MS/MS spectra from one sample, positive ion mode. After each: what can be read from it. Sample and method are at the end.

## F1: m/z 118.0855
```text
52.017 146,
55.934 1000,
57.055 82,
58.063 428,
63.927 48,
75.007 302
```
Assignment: Tentative composition C5H12NO2+. Much of the strong signal is not assigned to this ion. tR 0.2 min.

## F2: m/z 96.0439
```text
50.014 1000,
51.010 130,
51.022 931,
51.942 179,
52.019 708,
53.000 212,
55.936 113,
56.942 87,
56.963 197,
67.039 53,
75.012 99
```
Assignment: C5H6NO+; most likely C5H5NO as [M+H]+. No structure assigned. tR 0.4 min.
Peak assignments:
  51.022: C4H3+
  52.019: C3H2N+
Candidates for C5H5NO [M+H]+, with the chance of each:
  34% 2-Pyridone, O=c1cccc[nH]1
  6% pyran-4-imine, N=c1ccocc1
  5% 4-Pyridinol, O=c1cc[nH]cc1
  3% 3-hydroxypyridine, Oc1cccnc1
  52% other

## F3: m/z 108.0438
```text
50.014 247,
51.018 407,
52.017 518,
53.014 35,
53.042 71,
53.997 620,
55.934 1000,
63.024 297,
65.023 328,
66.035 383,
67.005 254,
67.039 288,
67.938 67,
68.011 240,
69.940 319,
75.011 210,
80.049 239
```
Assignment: C6H6NO+; most likely C6H5NO as [M+H]+. No structure assigned. tR 0.5 min.
Peak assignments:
  52.017: C3H2N+
  53.997: C2NO+
  63.024: C5H3+
  66.035: C4H4N+
  80.049: C5H6N+

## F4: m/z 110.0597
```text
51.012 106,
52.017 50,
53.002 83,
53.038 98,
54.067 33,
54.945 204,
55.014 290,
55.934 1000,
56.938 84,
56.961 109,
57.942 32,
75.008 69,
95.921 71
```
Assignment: The ion is C6H8NO+. A better scan would help confirm this. Much of the strong signal is not assigned to this ion. tR 0.5 min.

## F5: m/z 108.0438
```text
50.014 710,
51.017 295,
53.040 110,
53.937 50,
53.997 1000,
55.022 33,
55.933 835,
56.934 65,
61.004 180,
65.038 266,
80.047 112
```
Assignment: C6H6NO+; most likely C6H5NO as [M+H]+. No structure assigned. tR 0.5 min.
Peak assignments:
  53.040: C4H5+
  53.997: C2NO+
  65.038: C5H5+
Candidates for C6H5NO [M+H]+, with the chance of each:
  17% Pyridine-3-carbaldehyde, O=Cc1cccnc1
  83% other

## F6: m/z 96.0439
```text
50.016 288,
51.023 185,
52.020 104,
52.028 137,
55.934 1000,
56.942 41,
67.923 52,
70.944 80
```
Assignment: Tentative composition C5H6NO+. Much of the strong signal is not assigned to this ion. tR 0.5 min.

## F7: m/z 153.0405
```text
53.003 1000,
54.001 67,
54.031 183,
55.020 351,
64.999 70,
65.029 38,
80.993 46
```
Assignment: Tentative composition C5H5N4O2+. tR 0.5 min.
Peak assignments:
  53.003: C3HO+
Candidates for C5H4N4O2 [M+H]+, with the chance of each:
  21% Oxypurinol, O=c1nc2[nH][nH]cc-2c(=O)[nH]1
  3% methyl 3-diazopyrazole-4-carboxylate, COC(=O)C1=CN=NC1=[N+]=[N-]
  76% other

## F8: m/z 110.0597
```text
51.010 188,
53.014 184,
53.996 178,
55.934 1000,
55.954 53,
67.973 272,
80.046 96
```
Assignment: Tentative composition C6H8NO+. Much of the strong signal is not assigned to this ion. tR 0.6 min.

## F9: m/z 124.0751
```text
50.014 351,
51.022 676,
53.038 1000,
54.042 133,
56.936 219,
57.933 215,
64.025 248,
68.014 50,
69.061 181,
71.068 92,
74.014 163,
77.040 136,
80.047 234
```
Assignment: The ion is C7H10NO+. A better scan would help confirm this. tR 0.7 min.
Peak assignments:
  51.022: C4H3+
  53.038: C4H5+
  68.014: C3H2NO+

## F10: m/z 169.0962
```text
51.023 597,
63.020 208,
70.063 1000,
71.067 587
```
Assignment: Tentative composition C8H13N2O2+. Much of the strong signal is not assigned to this ion. tR 0.7 min.

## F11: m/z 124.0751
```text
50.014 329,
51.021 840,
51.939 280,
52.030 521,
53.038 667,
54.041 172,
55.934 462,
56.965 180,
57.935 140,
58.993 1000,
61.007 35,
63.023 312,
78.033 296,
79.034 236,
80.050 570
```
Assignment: C7H10NO+; most likely C7H9NO as [M+H]+. No structure assigned. tR 0.7 min.
Peak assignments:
  51.021: C4H3+
  53.038: C4H5+
  63.023: C5H3+
  78.033: C5H4N+
  80.050: C5H6N+

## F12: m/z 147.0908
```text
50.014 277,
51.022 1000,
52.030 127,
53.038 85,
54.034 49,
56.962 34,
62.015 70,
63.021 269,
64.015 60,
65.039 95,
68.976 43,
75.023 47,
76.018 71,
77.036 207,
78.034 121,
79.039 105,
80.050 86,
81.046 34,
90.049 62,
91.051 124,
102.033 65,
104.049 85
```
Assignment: Tentatively Dimethylbenzimidazole, Cc1cc2nc[nH]c2cc1C (C9H10N2, [M+H]+). tR 0.7 min.
Peak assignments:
  51.022: C4H3+
  53.038: C4H5+
  54.034: C3H4N+
  63.021: C5H3+
  65.039: C5H5+
  78.034: C5H4N+
  80.050: C5H6N+
  102.033: C7H4N+
  104.049: C7H6N+
Candidates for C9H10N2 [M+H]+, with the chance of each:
  51% Dimethylbenzimidazole, Cc1cc2nc[nH]c2cc1C
  6% 1,3-Dimethylpyrrolo[1,2-a]pyrazine, Cc1cn2cccc2c(C)n1
  5% 3,4-Dimethylpyrrolo[1,2-a]pyrazine, Cc1ncc2cccn2c1C
  38% other

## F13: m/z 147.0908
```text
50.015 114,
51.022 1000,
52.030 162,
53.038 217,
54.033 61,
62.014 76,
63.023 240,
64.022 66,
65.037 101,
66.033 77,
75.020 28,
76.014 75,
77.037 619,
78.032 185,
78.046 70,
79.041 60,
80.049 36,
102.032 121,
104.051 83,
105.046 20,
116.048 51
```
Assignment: Tentatively Dimethylbenzimidazole, Cc1cc2nc[nH]c2cc1C (C9H10N2, [M+H]+). tR 0.8 min.
Peak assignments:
  51.022: C4H3+
  53.038: C4H5+
  54.033: C3H4N+
  63.023: C5H3+
  65.037: C5H5+
  66.033: C4H4N+
  77.037: C6H5+
  78.032: C5H4N+
  102.032: C7H4N+
  116.048: C8H6N+
Candidates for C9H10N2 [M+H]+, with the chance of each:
  52% Dimethylbenzimidazole, Cc1cc2nc[nH]c2cc1C
  6% 1,3-Dimethylpyrrolo[1,2-a]pyrazine, Cc1cn2cccc2c(C)n1
  5% 3,4-Dimethylpyrrolo[1,2-a]pyrazine, Cc1ncc2cccn2c1C
  37% other

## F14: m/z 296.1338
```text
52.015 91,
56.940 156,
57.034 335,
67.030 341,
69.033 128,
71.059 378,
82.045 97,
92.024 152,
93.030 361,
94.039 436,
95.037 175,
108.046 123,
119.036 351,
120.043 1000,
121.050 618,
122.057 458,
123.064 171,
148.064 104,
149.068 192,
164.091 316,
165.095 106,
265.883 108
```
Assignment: [M+H]+ of C12H17N5O4, probably N6,N6-Dimethyladenosine, CN(C)c1ncnc2c1ncn2C1OC(CO)C(O)C1O. tR 0.8 min.
Peak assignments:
  57.034: C3H5O+
  67.030: C3H3N2+
  69.033: C4H5O+
  71.059: C3H7N2+
  92.024: C4H2N3+
  94.039: C4H4N3+
  120.043: C7H6NO+
  123.064: C4H11O4+
Candidates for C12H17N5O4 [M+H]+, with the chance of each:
  75% N6,N6-Dimethyladenosine, CN(C)c1ncnc2c1ncn2C1OC(CO)C(O)C1O
  25% other

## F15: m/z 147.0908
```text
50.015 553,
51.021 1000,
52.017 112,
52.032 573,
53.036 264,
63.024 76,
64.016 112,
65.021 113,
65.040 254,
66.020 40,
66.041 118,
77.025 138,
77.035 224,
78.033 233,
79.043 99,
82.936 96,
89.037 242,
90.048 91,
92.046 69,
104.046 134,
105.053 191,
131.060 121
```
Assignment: The ion is C9H11N2+. A better scan would help confirm this. Much of the strong signal is not assigned to this ion. tR 0.8 min.

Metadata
Sample origin: Antarctic bacteria
Mass spectrometer: Agilent QTOF
Study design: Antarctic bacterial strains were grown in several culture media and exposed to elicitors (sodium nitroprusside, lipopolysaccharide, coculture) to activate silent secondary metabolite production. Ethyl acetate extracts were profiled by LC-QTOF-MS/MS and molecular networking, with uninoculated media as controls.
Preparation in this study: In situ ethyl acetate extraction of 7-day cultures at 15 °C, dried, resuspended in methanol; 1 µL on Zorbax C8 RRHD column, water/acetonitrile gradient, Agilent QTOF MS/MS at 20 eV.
Medium: YES
Treatment: sodium nitroprusside (SNP)
Data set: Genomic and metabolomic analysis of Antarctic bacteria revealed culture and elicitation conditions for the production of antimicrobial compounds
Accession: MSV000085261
